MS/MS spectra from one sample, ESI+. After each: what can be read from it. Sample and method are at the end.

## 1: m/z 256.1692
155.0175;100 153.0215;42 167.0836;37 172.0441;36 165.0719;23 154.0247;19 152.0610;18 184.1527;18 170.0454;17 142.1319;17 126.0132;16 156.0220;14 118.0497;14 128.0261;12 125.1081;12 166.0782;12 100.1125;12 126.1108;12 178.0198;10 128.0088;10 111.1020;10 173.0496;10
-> Tentative composition C17H22NO+. A better scan would help confirm this. Much of the strong signal is not assigned to this ion. RT 4.0 min.

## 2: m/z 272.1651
167.0847;100(C13H11+) 165.0692;77 152.0609;75 166.0736;44 168.0880;26 153.0654;11 129.0773;8 141.0650;8 145.0653;7(C10H9O+) 149.9773;7 153.0938;7 155.0889;7 139.0564;7 161.9586;7 106.0565;7 84.9294;6 62.9565;6 86.0188;6 115.0855;6 104.1060;6(C5H14NO+) 135.9456;6 79.8818;5
-> The ion is C17H22NO2+. A better scan would help confirm this. Estimated probability 0.94. RT 4.0 min.

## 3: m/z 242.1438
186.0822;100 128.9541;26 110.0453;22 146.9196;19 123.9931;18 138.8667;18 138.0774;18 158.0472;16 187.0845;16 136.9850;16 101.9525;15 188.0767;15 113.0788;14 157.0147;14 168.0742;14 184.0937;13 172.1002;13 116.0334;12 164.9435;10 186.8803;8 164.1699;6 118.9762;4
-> [M+H]+ of C10H19N5S, probably Terbutryn, CCNc1nc(NC(C)(C)C)nc(SC)n1. Much of the strong signal is not assigned to this ion. RT 4.2 min.

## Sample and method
Acquired on: maXis
Preparation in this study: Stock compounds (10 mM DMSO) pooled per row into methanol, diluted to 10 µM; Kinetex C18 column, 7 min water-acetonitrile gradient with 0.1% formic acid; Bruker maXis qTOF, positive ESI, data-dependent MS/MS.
Extract: methanol
Run type: standard
Dose: 10 µM
Title: NIH Pharmacologically Active Library
